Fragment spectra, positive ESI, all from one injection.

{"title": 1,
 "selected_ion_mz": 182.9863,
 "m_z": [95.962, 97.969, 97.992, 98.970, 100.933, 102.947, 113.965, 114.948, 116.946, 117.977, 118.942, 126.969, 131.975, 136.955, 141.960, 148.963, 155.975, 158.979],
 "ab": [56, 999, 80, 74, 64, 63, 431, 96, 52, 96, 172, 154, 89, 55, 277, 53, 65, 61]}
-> Likely inorganic or metal-containing ion. Eluted at 12.8 min.

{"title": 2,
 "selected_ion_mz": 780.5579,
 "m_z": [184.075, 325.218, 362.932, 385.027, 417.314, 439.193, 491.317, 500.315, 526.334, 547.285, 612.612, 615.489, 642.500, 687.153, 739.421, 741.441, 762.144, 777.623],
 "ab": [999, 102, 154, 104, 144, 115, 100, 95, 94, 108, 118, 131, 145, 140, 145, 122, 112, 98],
 "ann": ["C12H10NO+", "C22H29O2+", "", "", "", "", "", "C26H47NO6P+", "", "", "C42H78NO+ loss of C2HO7P", "C39H68O3P+ loss of C5H11NO5", "C40H69NO3P+ loss of C4H10O5", "", "", "", "", ""]}
-> Likely the lipid PC 36:5 (C44H78NO8P, [M+H]+). This scan alone may not settle the call. Eluted at 10.6 min.

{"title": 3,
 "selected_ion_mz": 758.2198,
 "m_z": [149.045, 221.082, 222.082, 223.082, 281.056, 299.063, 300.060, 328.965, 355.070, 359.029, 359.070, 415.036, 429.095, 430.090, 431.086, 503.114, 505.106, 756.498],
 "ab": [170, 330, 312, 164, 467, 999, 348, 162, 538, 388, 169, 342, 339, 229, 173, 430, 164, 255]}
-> Likely siloxane background ion. This scan alone may not settle the call. Eluted at 11.8 min.

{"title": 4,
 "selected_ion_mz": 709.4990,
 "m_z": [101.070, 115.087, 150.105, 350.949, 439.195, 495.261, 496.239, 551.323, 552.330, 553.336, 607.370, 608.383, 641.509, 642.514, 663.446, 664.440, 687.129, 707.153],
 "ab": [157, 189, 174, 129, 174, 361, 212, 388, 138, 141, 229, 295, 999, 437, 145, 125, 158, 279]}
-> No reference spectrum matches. No confident formula. Precursor loses C2H7N to 664.440. By mass alone: 115.087 C5H11N2O+, 101.070 C4H9N2O+. Eluted at 10.7 min.

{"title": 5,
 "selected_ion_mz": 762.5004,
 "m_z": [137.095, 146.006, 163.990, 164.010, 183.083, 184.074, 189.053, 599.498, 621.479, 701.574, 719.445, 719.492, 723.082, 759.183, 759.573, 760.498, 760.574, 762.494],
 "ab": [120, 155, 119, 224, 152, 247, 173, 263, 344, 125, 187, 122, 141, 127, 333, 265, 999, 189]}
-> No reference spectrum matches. No confident formula. Precursor loses HNCO to 719.492, C2H8NO4P to 621.479. Eluted at 11.1 min.

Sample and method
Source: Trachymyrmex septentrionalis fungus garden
Acquired on: maXis
Preparation in this study: Fungus gardens extracted with dichloromethane:methanol 2:1; UltiMate 3000 UPLC, Kinetex C18 1.7 um 50x2.1 mm column, maXis Q-TOF, ESI positive.
Run details: latitude and longitude as deposited: 33.08 N, 81.77 W; extract: dichloromethane-methanol 2:1; method: reverse phase C18, ESI positive, maXis Q-TOF; material: fungus garden
Dataset: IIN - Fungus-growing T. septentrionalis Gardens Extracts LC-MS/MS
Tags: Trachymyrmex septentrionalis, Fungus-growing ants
